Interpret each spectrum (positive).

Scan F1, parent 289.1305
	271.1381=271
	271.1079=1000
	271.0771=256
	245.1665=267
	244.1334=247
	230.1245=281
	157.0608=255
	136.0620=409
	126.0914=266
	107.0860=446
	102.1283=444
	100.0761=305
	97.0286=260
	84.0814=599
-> By mass alone: 157.0608 C6H9N2O3+, 136.0620 C5H6N5+, 126.0914 C7H12NO+, 107.0860 C8H11+, 102.1283 C6H16N+, 100.0761 C5H10NO+, 97.0286 C5H5O2+, 84.0814 C5H10N+. Possible markers: 136.0620 (protonated adenine), 84.0814 (lysine or pipecolate immonium). Retention 0.6 min.

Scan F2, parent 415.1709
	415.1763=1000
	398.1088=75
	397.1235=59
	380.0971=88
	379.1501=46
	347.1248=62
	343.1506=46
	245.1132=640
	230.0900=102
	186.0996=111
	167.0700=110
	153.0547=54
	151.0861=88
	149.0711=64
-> By mass alone: 153.0547 C8H9O3+. Ranked ion formulas (unconfirmed): C18H27N2O9+ 0.21. Retention 0.9 min.

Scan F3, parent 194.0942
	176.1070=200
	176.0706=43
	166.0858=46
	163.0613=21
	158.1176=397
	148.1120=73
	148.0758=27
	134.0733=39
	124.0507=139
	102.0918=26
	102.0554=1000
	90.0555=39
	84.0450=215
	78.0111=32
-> Mass differences fit HCl to 158.1176. By mass alone: 158.1176 C8H16NO2+, 124.0507 C5H6N3O+, 102.0554 C4H8NO2+, 84.0450 C4H6NO+. Possible markers: 84.0450 (glutamate or glutamine fragment). Ranked ion formulas (unconfirmed): C8H17ClNO2+ 0.12. Retention 2.4 min.

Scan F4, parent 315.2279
	315.2278=634 [C16H31N2O4+ (precursor)]
	298.1298=43
	251.0887=37
	233.0806=30
	227.1391=33
	216.1597=34
	189.1598=478 [C9H21N2O2+]
	172.1329=51 [C9H18NO2+]
	127.0756=89 [C7H11O2+]
	109.0652=68 [C7H9O+]
	100.0762=1000 [C5H10NO+]
	85.0653=92 [C5H9O+]
	84.0813=30
	81.0706=72 [C6H9+]
-> Likely formula C16H30N2O4 ([M+H]+, ion C16H31N2O4+). Confidence 0.81. Retention 2.4 min.

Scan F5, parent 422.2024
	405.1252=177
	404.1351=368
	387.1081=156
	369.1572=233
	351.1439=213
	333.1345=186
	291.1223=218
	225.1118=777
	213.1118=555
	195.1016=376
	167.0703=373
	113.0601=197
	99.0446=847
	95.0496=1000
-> By mass alone: 113.0601 C6H9O2+, 99.0446 C5H7O2+, 95.0496 C6H7O+. Retention 3.2 min.

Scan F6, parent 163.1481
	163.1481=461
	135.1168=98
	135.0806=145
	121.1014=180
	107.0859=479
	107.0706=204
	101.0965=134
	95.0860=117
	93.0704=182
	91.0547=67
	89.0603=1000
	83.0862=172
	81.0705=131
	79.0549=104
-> Composition C12H19+; not identified further. Retention 4.8 min.

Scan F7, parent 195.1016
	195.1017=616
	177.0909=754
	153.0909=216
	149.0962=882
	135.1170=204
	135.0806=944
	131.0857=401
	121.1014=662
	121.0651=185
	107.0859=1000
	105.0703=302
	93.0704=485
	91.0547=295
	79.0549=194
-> Mass differences fit H2O to 177.0909, CH2O2 to 149.0962, C2H4O2 to 135.0806, CH2O2 + H2O to 131.0857. By mass alone: 149.0962 C10H13O+, 135.1170 C10H15+, 135.0806 C9H11O+, 131.0857 C10H11+, 121.0651 C8H9O+, 107.0859 C8H11+, 105.0703 C8H9+, 93.0704 C7H9+, 91.0547 C7H7+, 79.0549 C6H7+. Possible markers: 91.0547 (benzyl or tropylium). Retention 5.5 min.

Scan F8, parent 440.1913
	423.1606=591
	405.1933=416
	405.1541=1000
	387.1816=497
	387.1430=617
	377.1594=479 [C20H25O7+ (loss of CH5NO2)]
	359.1861=289
	359.1488=639 [C20H23O6+ (loss of CH7NO3)]
	345.1332=254 [C19H21O6+ (loss of C2H9NO3)]
	341.1750=318
	341.1382=383
	331.1540=295 [C19H23O5+]
	313.1435=344 [C19H21O4+]
	299.1281=220 [C18H19O4+]
-> Likely formula C21H26O9 ([M+NH4]+, ion C21H30NO9+). Confidence 0.97. Retention 5.6 min.

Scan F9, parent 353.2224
	353.2260=95 [C22H29N2O2+ (precursor)]
	336.1509=62
	335.1488=100
	317.1385=106
	307.1536=64
	289.1439=118
	275.1278=64
	271.1334=67
	247.1329=51
	244.1573=506 [C15H20N2O+•]
	243.1376=68
	229.1192=49
	190.0861=76 [C11H12NO2+]
	162.1278=1000 [C11H16N+]
-> Best ion formula, uncertain: C22H29N2O2+. Confidence 0.80. Retention 6.0 min.

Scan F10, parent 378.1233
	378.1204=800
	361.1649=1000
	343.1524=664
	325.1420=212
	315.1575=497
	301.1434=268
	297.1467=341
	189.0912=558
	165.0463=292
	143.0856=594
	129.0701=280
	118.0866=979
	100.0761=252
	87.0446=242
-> By mass alone: 143.0856 C11H11+, 129.0701 C10H9+, 118.0866 C5H12NO2+, 100.0761 C5H10NO+, 87.0446 C4H7O2+. Retention 6.3 min.

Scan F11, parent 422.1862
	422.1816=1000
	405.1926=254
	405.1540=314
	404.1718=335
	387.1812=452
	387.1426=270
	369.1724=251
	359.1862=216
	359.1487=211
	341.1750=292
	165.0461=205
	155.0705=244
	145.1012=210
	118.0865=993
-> By mass alone: 155.0705 C8H11O3+, 118.0865 C5H12NO2+. Retention 6.4 min.

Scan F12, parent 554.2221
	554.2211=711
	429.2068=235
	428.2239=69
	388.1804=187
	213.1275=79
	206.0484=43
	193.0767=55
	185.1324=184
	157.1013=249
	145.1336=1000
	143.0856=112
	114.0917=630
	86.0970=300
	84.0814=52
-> By mass alone: 157.1013 C12H13+, 145.1336 C7H17N2O+, 143.0856 C11H11+, 114.0917 C6H12NO+, 86.0970 C5H12N+, 84.0814 C5H10N+. Retention 6.6 min.

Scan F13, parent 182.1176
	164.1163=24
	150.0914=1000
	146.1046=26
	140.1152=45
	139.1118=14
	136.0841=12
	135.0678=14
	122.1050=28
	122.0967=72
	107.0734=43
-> Mass differences fit CH4O to 150.0914. Ranked ion formulas (unconfirmed): C10H16NO2+ 0.82. If right, neutral C10H15NO2, [M+H]+. Assuming C10H16NO2+: fragments: 150.0914 C9H12NO+, 122.0967 C8H12N+. Retention 7.0 min.

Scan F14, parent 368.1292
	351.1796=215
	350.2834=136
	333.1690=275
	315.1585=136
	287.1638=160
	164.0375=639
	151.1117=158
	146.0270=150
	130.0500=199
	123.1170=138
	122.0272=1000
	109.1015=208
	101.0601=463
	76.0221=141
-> By mass alone: 151.1117 C10H15O+, 130.0500 C5H8NO3+, 123.1170 C9H15+, 109.1015 C8H13+, 101.0601 C5H9O2+. Retention 7.1 min.

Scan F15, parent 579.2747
	579.2761=134 [C24H48N2NaO8S2+ (precursor)]
	454.2598=461 [C22H41NNaO5S+]
	453.2756=44 [C22H42N2NaO4S+]
	426.2648=210 [C21H41NNaO4S+]
	390.2980=31
	346.2717=1000 [C20H37NNaO2+]
	184.0737=11
	148.0039=854
-> Likely formula C24H48N2O8S2 ([M+Na]+, ion C24H48N2NaO8S2+). Another ion of the same compound would help confirm this. Confidence 0.73. Retention 7.2 min.

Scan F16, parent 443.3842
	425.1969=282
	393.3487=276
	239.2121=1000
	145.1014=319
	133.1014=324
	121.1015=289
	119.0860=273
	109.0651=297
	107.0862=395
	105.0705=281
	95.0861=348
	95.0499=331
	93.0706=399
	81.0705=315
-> Ranked ion formulas (unconfirmed): C25H51N2O4+ 0.76. If right, neutral C25H50N2O4, [M+H]+. Assuming C25H51N2O4+: assigned ions: 393.3487 C24H45N2O2+, 239.2121 C14H27N2O+, 119.0860 C9H11+, 109.0651 C7H9O+, 107.0862 C8H11+, 105.0705 C8H9+, 95.0861 C7H11+, 95.0499 C6H7O+, 93.0706 C7H9+, 81.0705 C6H9+. Retention 7.4 min.

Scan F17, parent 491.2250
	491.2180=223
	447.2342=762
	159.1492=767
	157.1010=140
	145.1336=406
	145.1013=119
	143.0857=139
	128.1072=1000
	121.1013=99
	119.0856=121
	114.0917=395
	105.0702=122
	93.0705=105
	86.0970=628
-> By mass alone: 159.1492 C8H19N2O+, 145.1336 C7H17N2O+, 143.0857 C11H11+, 128.1072 C7H14NO+, 119.0856 C9H11+, 114.0917 C6H12NO+, 105.0702 C8H9+, 93.0705 C7H9+, 86.0970 C5H12N+. Possible markers: 86.0970 (leucine or isoleucine immonium). Retention 7.4 min.

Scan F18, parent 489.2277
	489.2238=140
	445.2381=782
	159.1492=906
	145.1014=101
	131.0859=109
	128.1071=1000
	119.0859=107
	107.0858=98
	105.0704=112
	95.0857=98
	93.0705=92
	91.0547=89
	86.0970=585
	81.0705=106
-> By mass alone: 159.1492 C8H19N2O+, 131.0859 C10H11+, 128.1071 C7H14NO+, 119.0859 C9H11+, 107.0858 C8H11+, 105.0704 C8H9+, 95.0857 C7H11+, 93.0705 C7H9+, 91.0547 C7H7+, 86.0970 C5H12N+, 81.0705 C6H9+. Possible markers: 86.0970 (leucine or isoleucine immonium). Ranked ion formulas (unconfirmed): C23H33N6O4S+ 0.12. Retention 7.4 min.

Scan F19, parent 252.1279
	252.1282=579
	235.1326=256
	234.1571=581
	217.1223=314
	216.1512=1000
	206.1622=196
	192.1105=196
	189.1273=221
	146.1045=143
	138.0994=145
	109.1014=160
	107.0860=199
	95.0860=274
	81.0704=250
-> Mass differences fit HCl to 216.1512. By mass alone: 109.1014 C8H13+, 107.0860 C8H11+, 95.0860 C7H11+, 81.0704 C6H9+. Retention 7.8 min.

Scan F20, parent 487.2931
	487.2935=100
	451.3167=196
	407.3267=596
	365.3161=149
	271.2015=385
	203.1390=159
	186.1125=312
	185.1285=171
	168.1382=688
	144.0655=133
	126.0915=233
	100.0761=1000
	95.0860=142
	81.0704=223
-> By mass alone: 168.1382 C10H18NO+, 144.0655 C6H10NO3+, 126.0915 C7H12NO+, 100.0761 C5H10NO+, 95.0860 C7H11+, 81.0704 C6H9+. Retention 7.9 min.

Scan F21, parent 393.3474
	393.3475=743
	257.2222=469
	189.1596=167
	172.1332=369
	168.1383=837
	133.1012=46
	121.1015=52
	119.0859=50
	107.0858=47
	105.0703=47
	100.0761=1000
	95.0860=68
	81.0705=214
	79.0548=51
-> By mass alone: 172.1332 C9H18NO2+, 168.1383 C10H18NO+, 119.0859 C9H11+, 100.0761 C5H10NO+, 95.0860 C7H11+, 81.0705 C6H9+, 79.0548 C6H7+. Retention 8.2 min.

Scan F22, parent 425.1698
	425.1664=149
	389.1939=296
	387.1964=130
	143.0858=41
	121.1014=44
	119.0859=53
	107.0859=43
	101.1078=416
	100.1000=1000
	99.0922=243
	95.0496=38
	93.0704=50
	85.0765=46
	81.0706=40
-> Mass differences fit HCl to 389.1939. By mass alone: 119.0859 C9H11+, 101.1078 C5H13N2+, 99.0922 C5H11N2+. Ranked ion formulas (unconfirmed): C23H25N2O6+ 0.16. Retention 8.6 min.

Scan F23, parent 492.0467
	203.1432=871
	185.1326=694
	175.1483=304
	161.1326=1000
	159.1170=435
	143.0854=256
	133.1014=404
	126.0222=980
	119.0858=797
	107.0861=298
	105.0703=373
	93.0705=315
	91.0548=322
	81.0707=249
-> By mass alone: 161.1326 C12H17+, 159.1170 C12H15+, 143.0854 C11H11+, 119.0858 C9H11+, 107.0861 C8H11+, 105.0703 C8H9+, 93.0705 C7H9+, 91.0548 C7H7+. Possible markers: 91.0548 (benzyl or tropylium). Retention 9.0 min.

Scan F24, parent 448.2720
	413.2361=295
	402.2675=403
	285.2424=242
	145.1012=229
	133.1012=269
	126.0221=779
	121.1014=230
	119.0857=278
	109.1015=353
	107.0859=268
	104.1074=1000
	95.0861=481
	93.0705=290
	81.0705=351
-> Mass differences fit H2O + NH3 to 413.2361, CH2O2 to 402.2675. Ranked ion formulas (unconfirmed): C22H42NO6S+ 0.74. If right, neutral C22H41NO6S, [M+H]+. Assuming C22H42NO6S+: main product ions: 413.2361 C22H37O5S+, 402.2675 C21H40NO4S+, 285.2424 C17H33O3+, 126.0221 C2H8NO3S+, 119.0857 C9H11+, 109.1015 C8H13+, 107.0859 C8H11+, 104.1074 C5H14NO+, 95.0861 C7H11+, 93.0705 C7H9+, 81.0705 C6H9+. Retention 9.5 min.

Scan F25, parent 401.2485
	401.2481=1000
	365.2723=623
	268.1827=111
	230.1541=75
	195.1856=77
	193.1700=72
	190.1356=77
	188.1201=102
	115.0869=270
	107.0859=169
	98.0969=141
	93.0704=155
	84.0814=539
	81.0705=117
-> Mass differences fit HCl to 365.2723. By mass alone: 115.0869 C5H11N2O+, 107.0859 C8H11+, 98.0969 C6H12N+, 93.0704 C7H9+, 84.0814 C5H10N+, 81.0705 C6H9+. Possible markers: 84.0814 (lysine or pipecolate immonium). Retention 9.7 min.

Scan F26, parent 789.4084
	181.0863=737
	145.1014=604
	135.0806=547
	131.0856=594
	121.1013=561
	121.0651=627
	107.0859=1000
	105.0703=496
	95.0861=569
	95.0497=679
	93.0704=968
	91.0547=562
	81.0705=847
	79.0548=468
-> By mass alone: 135.0806 C9H11O+, 131.0856 C10H11+, 121.0651 C8H9O+, 107.0859 C8H11+, 105.0703 C8H9+, 95.0861 C7H11+, 95.0497 C6H7O+, 93.0704 C7H9+, 91.0547 C7H7+, 81.0705 C6H9+, 79.0548 C6H7+. Possible markers: 91.0547 (benzyl or tropylium). Retention 9.8 min.

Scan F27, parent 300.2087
	300.2063=209 [C17H31ClNO+ (precursor)]
	264.2322=1000 [C17H30NO+ (loss of HCl)]
	205.1952=367 [C15H25+ (loss of C2H6ClNO)]
	149.1326=549 [C11H17+]
	140.1070=223 [C8H14NO+]
	137.1326=155 [C10H17+]
	135.1169=238 [C10H15+]
	128.1071=164 [C7H14NO+]
	123.1171=332 [C9H15+]
	121.1014=157
	109.1015=477 [C8H13+]
	107.0859=146 [C8H11+]
	95.0860=476 [C7H11+]
	81.0705=469 [C6H9+]
-> Best ion formula, uncertain: C17H31ClNO+. Confidence 0.63. Retention 10.4 min.

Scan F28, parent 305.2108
	305.2103=770 [C19H29O3+ (precursor)]
	287.2012=183 [C19H27O2+ (loss of H2O)]
	273.1860=235 [C18H25O2+ (loss of CH4O)]
	203.1431=1000 [C14H19O+]
	175.1482=201 [C13H19+]
	137.0598=636 [C8H9O2+]
	133.1012=190
	119.0859=191 [C9H11+]
	109.1014=182 [C8H13+]
	107.0860=192 [C8H11+]
	97.0289=164 [C5H5O2+]
	95.0860=253 [C7H11+]
	93.0705=160 [C7H9+]
	81.0704=246 [C6H9+]
-> Composition C19H29O3+; not identified further. This scan alone may not settle the call. Confidence 0.98. Retention 10.5 min.

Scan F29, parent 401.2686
	401.2694=1000 [C25H37O4+ (precursor)]
	383.2170=177
	303.2087=109
	299.1593=139
	257.1539=148 [C17H21O2+]
	201.0911=133 [C13H13O2+]
	201.0491=290
	187.0701=162
	133.1014=112
	109.1013=138 [C8H13+]
	107.0858=128 [C8H11+]
	95.0861=140 [C7H11+]
	93.0703=114 [C7H9+]
	81.0705=173 [C6H9+]
-> Best ion formula, uncertain: C25H37O4+. Confidence 0.84. Retention 10.8 min.

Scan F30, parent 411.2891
	393.3169=344
	313.2735=1000
	189.1273=370 [C13H17O+]
	189.0912=362 [C12H13O2+]
	157.1013=361 [C12H13+]
	133.1015=484
	121.1014=419
	111.0807=640 [C7H11O+]
	109.1014=815 [C8H13+]
	107.0860=394 [C8H11+]
	105.0703=363 [C8H9+]
	95.0859=719 [C7H11+]
	89.0602=384
	81.0704=423 [C6H9+]
-> Best ion formula, uncertain: C27H39O3+. Confidence 0.87. Retention 11.3 min.

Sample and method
Source given for the study: environmental samples
MS platform: Q Exactive
Preparation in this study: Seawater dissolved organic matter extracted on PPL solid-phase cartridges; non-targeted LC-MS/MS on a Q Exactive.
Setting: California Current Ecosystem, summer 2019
Extract: PPL solid-phase extraction
Material: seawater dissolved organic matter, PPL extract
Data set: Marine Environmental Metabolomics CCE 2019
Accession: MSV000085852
